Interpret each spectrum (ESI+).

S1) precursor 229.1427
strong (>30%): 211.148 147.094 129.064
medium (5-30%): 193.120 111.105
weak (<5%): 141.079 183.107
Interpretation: Best ion formula, uncertain: C12H21O4+. A better scan would help confirm this. Much of the strong signal is not assigned to this ion. Retention 7.8 min.

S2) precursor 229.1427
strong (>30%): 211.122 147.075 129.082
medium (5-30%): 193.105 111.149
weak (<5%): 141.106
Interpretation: Best ion formula, uncertain: C12H21O4+. A better scan would help confirm this. Much of the strong signal is not assigned to this ion. Retention 7.6 min.

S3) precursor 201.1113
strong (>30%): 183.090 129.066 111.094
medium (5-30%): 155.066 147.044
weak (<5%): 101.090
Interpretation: Best ion formula, uncertain: C10H17O4+. A better scan would help confirm this. Much of the strong signal is not assigned to this ion. Retention 7.7 min.

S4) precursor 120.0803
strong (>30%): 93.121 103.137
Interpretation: Best ion formula, uncertain: C8H10N+. Much of the strong signal is not assigned to this ion. Retention 8.0 min.

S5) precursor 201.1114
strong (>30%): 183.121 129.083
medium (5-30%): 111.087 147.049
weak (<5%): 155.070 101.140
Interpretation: Best ion formula, uncertain: C10H17O4+. A better scan would help confirm this. Much of the strong signal is not assigned to this ion. Retention 7.6 min.

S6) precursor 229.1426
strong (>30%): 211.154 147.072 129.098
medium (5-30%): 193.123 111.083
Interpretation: Best ion formula, uncertain: C12H21O4+. A better scan would help confirm this. Much of the strong signal is not assigned to this ion. Retention 7.7 min.

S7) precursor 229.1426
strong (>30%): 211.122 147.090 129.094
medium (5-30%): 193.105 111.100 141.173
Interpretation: Best ion formula, uncertain: C12H21O4+. A better scan would help confirm this. Much of the strong signal is not assigned to this ion. Retention 7.6 min.

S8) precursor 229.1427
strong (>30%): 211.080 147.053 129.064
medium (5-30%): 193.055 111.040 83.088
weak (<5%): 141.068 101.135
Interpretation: Ion formula C12H21O4+; adduct and structure open. A better scan would help confirm this. Much of the strong signal is not assigned to this ion. Retention 7.6 min.

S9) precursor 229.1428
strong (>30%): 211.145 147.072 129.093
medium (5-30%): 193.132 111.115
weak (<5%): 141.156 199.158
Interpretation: Best ion formula, uncertain: C12H21O4+. A better scan would help confirm this. Much of the strong signal is not assigned to this ion. Retention 8.1 min.

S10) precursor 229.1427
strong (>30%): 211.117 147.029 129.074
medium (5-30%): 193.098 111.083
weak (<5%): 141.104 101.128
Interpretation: Ion formula C12H21O4+; adduct and structure open. A better scan would help confirm this. Much of the strong signal is not assigned to this ion. Retention 7.8 min.

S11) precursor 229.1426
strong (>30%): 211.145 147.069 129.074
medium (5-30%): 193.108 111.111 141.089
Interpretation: Best ion formula, uncertain: C12H21O4+. A better scan would help confirm this. Much of the strong signal is not assigned to this ion. Retention 7.6 min.

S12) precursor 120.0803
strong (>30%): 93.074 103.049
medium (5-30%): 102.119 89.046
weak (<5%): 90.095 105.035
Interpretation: Best ion formula, uncertain: C8H10N+. A better scan would help confirm this. Much of the strong signal is not assigned to this ion. Retention 7.8 min.

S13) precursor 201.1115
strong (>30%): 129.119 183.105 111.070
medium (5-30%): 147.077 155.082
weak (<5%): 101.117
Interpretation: Best ion formula, uncertain: C10H17O4+. A better scan would help confirm this. Much of the strong signal is not assigned to this ion. Retention 7.6 min.

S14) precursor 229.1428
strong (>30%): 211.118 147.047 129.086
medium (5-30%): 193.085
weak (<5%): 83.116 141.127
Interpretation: Best ion formula, uncertain: C12H21O4+. A better scan would help confirm this. Much of the strong signal is not assigned to this ion. Retention 7.8 min.

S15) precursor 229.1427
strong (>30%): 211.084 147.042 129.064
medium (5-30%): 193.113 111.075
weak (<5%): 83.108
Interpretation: Best ion formula, uncertain: C12H21O4+. A better scan would help confirm this. Much of the strong signal is not assigned to this ion. Retention 7.8 min.

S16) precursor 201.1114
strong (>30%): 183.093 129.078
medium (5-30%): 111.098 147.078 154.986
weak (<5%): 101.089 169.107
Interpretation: Best ion formula, uncertain: C10H17O4+. A better scan would help confirm this. Much of the strong signal is not assigned to this ion. Retention 7.7 min.

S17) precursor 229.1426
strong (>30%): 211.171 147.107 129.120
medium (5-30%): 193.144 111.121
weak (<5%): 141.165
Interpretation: Best ion formula, uncertain: C12H21O4+. A better scan would help confirm this. Much of the strong signal is not assigned to this ion. Retention 7.7 min.

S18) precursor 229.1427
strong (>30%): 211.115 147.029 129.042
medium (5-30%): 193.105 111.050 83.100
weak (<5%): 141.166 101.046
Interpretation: Best ion formula, uncertain: C12H21O4+. A better scan would help confirm this. Much of the strong signal is not assigned to this ion. Retention 7.9 min.

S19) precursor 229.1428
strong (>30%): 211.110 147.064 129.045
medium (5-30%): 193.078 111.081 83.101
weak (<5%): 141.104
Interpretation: Ion formula C12H21O4+; adduct and structure open. A better scan would help confirm this. Much of the strong signal is not assigned to this ion. Retention 7.8 min.

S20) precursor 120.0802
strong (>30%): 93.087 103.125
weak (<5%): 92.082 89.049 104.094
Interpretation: Best ion formula, uncertain: C8H10N+. A better scan would help confirm this. Much of the strong signal is not assigned to this ion. Retention 8.1 min.

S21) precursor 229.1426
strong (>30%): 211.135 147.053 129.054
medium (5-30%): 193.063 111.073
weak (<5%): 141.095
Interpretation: Best ion formula, uncertain: C12H21O4+. A better scan would help confirm this. Retention 7.6 min.

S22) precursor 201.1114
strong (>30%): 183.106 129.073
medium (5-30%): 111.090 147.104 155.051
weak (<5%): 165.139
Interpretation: Best ion formula, uncertain: C10H17O4+. A better scan would help confirm this. Much of the strong signal is not assigned to this ion. Retention 7.6 min.

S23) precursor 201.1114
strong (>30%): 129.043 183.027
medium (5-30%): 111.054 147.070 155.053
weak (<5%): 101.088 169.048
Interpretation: Best ion formula, uncertain: C10H17O4+. A better scan would help confirm this. Much of the strong signal is not assigned to this ion. Retention 7.6 min.

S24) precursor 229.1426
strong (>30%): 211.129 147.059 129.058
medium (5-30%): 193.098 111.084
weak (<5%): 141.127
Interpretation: Best ion formula, uncertain: C12H21O4+. A better scan would help confirm this. Retention 7.7 min.

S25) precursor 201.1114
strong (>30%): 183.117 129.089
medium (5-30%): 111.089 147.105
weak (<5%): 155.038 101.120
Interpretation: Best ion formula, uncertain: C10H17O4+. A better scan would help confirm this. Much of the strong signal is not assigned to this ion. Retention 7.6 min.

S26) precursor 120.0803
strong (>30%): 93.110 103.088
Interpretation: Best ion formula, uncertain: C8H10N+. Much of the strong signal is not assigned to this ion. Retention 8.0 min.

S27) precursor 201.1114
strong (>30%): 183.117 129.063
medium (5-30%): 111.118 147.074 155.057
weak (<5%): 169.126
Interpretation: Best ion formula, uncertain: C10H17O4+. A better scan would help confirm this. Much of the strong signal is not assigned to this ion. Retention 7.7 min.

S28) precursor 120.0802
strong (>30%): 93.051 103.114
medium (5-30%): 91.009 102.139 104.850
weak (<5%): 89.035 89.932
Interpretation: Best ion formula, uncertain: C8H10N+. A better scan would help confirm this. Much of the strong signal is not assigned to this ion. Retention 8.1 min.

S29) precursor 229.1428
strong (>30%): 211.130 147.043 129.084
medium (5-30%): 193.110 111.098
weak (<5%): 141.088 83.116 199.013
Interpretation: Best ion formula, uncertain: C12H21O4+. A better scan would help confirm this. Retention 8.2 min.

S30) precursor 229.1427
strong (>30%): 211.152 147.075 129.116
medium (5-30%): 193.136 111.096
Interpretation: Best ion formula, uncertain: C12H21O4+. A better scan would help confirm this. Much of the strong signal is not assigned to this ion. Retention 7.7 min.

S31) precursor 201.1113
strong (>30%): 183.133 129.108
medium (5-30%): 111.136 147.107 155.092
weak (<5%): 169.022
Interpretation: Best ion formula, uncertain: C10H17O4+. A better scan would help confirm this. Much of the strong signal is not assigned to this ion. Retention 7.7 min.

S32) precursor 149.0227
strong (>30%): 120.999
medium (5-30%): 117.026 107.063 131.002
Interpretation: Best ion formula, uncertain: C8H5O3+. A better scan would help confirm this. Much of the strong signal is not assigned to this ion. Retention 7.7 min.

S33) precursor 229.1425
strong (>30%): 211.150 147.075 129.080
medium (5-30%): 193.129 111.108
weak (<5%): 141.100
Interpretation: Ion formula C12H21O4+; adduct and structure open. A better scan would help confirm this. Much of the strong signal is not assigned to this ion. Retention 7.7 min.

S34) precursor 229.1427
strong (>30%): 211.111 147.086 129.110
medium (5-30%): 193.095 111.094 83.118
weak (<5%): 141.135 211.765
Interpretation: Best ion formula, uncertain: C12H21O4+. A better scan would help confirm this. Much of the strong signal is not assigned to this ion. Retention 7.6 min.

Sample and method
Sample origin: Homo sapiens
Acquired on: LTQ Orbitrap Velos (Thermo Scientific)
Preparation in this study: Plasma extraction, reverse phase LC-MS on LTQ Orbitrap Velos, positive electrospray ionization, two analytical batches with pooled QC injections.
Material: maternal plasma
Study: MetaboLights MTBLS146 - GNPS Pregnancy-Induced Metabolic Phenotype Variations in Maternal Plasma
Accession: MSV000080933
